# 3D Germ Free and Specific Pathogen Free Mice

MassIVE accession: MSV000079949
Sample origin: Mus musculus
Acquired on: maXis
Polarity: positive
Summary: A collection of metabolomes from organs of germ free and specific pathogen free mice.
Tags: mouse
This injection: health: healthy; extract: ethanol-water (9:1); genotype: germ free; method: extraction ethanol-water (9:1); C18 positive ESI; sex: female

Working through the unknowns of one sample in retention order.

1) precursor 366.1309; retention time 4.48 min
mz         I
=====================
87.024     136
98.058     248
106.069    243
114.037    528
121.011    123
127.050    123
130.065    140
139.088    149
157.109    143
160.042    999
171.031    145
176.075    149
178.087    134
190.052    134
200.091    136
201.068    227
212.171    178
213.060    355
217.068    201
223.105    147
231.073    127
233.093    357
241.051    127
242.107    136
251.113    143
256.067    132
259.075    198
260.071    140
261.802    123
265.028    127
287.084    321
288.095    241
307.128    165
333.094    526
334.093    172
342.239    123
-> Low-mass fragments fit 130.065 C9H8N+, 127.050 C5H7N2O2+. No formula scored well. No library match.

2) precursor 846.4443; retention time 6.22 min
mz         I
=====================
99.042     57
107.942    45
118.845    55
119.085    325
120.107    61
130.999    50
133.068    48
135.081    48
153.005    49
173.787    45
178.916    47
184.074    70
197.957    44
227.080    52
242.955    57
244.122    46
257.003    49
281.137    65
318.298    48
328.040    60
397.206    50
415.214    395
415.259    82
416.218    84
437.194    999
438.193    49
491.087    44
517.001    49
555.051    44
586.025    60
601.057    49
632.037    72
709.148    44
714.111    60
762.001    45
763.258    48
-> Tentative composition C48H64NO12+. This ion alone may not settle the call.
Peak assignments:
- 119.085 C9H11+
- 135.081 C9H11O+
- 281.137 C15H21O5+
- 318.298 C18H40NO3+
- 397.206 C17H33O10+
- 437.194 C26H29O6+
- 438.193 C25H28NO6+

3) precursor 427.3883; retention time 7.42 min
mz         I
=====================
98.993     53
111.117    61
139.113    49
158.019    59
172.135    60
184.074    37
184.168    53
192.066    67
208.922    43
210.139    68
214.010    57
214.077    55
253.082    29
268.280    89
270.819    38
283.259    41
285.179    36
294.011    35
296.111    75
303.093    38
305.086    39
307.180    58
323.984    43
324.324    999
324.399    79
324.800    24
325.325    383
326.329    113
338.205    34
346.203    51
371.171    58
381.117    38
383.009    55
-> C25H51N2O3+; most likely C25H50N2O3 as [M+H]+. No structure assigned. A better scan would help confirm this.
Peak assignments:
- 111.117 C8H15+
- 324.324 C21H42NO+
Candidates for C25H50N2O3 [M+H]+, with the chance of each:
- carboxymethyl-dimethyl-[3-(octadecanoylamino)propyl]azanium, CCCCCCCCCCCCCCCCCC(=O)NCCC[N+](C)(C)CC(=O)[O-]: 0.34
- CC(C)CCCCCCCCCCCCCCC(=O)NCCC[N+](C)(C)CC(=O)[O-]: 0.06
- none of these: 0.60

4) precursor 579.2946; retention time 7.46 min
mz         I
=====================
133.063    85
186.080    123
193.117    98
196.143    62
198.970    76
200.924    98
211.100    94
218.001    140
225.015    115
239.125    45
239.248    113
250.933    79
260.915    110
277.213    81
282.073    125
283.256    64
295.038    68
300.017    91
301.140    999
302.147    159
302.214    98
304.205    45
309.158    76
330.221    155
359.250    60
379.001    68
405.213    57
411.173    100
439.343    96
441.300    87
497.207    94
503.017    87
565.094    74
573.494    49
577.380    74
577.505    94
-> Tentative composition C32H44NaO8+. A better scan would help confirm this.
Peak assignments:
- 225.015 C11H6NaO4+
- 239.125 C11H20NaO4+
- 277.213 C16H30NaO2+
- 301.140 C16H22NaO4+

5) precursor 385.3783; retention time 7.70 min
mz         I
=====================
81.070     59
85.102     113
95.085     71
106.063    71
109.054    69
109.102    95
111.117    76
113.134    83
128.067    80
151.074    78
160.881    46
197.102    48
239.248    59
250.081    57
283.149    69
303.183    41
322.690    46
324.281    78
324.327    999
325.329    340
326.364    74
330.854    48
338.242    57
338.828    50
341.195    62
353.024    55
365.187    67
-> Tentative composition C23H49N2O2+.
Peak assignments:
- 81.070 C6H9+
- 85.102 C6H13+
- 95.085 C7H11+
- 111.117 C8H15+
- 239.248 C15H31N2+
- 324.327 C21H42NO+
Candidates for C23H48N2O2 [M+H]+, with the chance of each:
- N,N-dimethyl-3-(octadecanoylamino)propan-1-amine oxide, CCCCCCCCCCCCCCCCCC(=O)NCCC[N+](C)(C)[O-]: 0.19
- N-[3-(1-hydroxyethylamino)propyl]octadecanamide, CCCCCCCCCCCCCCCCCC(=O)NCCCNC(C)O: 0.03
- none of these: 0.78

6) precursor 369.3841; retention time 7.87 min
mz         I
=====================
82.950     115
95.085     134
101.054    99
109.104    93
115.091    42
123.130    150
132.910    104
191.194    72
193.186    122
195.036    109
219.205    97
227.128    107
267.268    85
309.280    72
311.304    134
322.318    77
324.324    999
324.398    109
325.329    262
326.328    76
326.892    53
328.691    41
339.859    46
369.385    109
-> Tentative composition C23H49N2O+.

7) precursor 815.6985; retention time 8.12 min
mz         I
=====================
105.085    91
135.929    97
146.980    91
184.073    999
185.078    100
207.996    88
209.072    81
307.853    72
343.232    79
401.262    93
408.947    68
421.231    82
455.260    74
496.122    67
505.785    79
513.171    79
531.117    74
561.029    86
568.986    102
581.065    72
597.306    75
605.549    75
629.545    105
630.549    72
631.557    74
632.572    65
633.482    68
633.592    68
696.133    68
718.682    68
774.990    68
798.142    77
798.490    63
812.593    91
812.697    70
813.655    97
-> C47H96N2O6P+; most likely C47H95N2O6P as [M+H]+. No structure assigned.
Peak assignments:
- 184.073 C5H15NO4P+
- 631.557 C36H76N2O4P+
- 632.572 C37H79NO4P+
- 718.682 C43H93NO4P+

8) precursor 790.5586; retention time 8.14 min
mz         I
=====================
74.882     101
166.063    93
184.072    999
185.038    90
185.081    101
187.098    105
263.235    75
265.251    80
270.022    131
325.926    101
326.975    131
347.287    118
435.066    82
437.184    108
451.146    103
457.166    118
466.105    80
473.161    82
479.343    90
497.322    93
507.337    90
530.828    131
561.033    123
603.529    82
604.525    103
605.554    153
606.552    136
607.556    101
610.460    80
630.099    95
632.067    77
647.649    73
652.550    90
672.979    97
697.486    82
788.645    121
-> The ion is C42H81NO10P+. Class: Glycerophospholipids.
Peak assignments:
- 166.063 C5H13NO3P+
- 184.072 C5H15NO4P+
- 185.081 C9H13O4+
- 187.098 C12H13NO+•
- 265.251 C18H33O+
- 437.184 C18H32NO9P+•
- 497.322 C24H50O8P+
- 610.460 C35H65NO5P+
- 652.550 C39H74NO6+

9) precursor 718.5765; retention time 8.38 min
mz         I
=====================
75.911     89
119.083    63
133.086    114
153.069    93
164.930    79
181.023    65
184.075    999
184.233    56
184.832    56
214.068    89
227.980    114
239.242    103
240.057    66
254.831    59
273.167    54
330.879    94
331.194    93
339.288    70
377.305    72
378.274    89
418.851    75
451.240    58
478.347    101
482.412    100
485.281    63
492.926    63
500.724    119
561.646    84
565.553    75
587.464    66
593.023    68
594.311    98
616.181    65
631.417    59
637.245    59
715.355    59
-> Tentatively the lipid PC O-32:1 (C40H80NO7P, [M+H]+).
Peak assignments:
- 184.075 C12H10NO+
- 339.288 C21H39O3+
- 377.305 C24H41O3+
- 565.553 C37H73O3+

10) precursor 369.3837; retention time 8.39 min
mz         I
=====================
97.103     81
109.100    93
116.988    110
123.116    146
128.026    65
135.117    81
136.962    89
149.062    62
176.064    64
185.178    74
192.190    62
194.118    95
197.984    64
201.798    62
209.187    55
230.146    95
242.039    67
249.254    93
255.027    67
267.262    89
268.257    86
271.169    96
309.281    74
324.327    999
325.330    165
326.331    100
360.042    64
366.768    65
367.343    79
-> C23H49N2O+; most likely C23H48N2O as [M+H]+. No structure assigned.
Peak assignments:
- 123.116 C9H15+
- 135.117 C10H15+
- 324.327 C21H42NO+
Candidates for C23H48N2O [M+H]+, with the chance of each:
- Stearamidopropyl dimethylamine, CCCCCCCCCCCCCCCCCC(=O)NCCCN(C)C: 0.46
- N-[3-(dimethylamino)propyl]-16-methylheptadecanamide, CC(C)CCCCCCCCCCCCCCC(=O)NCCCN(C)C: 0.20
- none of these: 0.34

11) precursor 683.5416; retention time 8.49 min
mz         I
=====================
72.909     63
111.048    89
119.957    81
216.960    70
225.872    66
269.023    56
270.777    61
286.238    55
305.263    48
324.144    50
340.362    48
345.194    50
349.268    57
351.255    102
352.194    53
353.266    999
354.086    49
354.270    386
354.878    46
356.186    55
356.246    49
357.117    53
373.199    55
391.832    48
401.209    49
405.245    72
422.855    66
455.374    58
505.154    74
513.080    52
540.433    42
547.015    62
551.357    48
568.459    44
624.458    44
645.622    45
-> The ion is C38H76NaO8+. A better scan would help confirm this.
Peak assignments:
- 351.255 C21H35O4+
- 353.266 C19H38NaO4+
- 405.245 C18H38NaO8+
- 455.374 C27H51O5+

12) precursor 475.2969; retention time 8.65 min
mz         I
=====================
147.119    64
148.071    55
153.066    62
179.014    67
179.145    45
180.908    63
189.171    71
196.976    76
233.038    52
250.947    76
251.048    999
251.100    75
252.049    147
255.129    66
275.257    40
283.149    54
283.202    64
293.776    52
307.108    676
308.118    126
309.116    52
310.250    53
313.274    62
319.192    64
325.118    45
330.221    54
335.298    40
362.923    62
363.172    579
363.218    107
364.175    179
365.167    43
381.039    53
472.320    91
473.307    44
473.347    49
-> Tentative composition C28H44O4P+.

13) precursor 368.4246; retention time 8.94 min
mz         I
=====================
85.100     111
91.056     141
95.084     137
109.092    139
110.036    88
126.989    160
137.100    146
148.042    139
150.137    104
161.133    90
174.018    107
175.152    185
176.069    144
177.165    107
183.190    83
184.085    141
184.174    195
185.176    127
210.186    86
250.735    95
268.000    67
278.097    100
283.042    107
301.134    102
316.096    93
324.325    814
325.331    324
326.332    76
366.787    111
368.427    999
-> Tentative composition C25H54N+. Much of the strong signal is not assigned to this ion.

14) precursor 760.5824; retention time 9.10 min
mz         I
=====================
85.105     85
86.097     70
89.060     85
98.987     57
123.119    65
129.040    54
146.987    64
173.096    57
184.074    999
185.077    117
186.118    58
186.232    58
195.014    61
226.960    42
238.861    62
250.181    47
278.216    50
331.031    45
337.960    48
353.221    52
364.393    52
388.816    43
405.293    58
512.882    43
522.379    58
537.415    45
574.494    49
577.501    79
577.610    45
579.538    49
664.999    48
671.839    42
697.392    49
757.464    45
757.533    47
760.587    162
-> C42H83NO8P+; most likely C42H82NO8P as [M+H]+. No structure assigned. Class: Glycerophospholipids.
Peak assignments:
- 86.097 C5H12N+
- 173.096 C12H13O+
- 184.074 C5H15NO4P+
- 250.181 C15H24NO2+
- 364.393 C25H50N+
- 574.494 C33H69NO4P+
- 760.587 precursor

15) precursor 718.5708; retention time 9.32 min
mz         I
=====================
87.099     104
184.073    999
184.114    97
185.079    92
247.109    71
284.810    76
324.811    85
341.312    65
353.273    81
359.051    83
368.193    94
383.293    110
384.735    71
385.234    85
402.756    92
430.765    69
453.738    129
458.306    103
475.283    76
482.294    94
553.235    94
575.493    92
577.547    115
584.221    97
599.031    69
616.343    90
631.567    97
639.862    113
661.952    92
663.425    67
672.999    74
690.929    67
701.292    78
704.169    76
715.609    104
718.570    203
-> The ion is C40H81NO7P+. Class: Glycerophospholipids. A better scan would help confirm this.
Peak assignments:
- 184.073 C5H15NO4P+
- 247.109 C11H20O4P+
- 385.234 C17H38O7P+
- 718.570 precursor
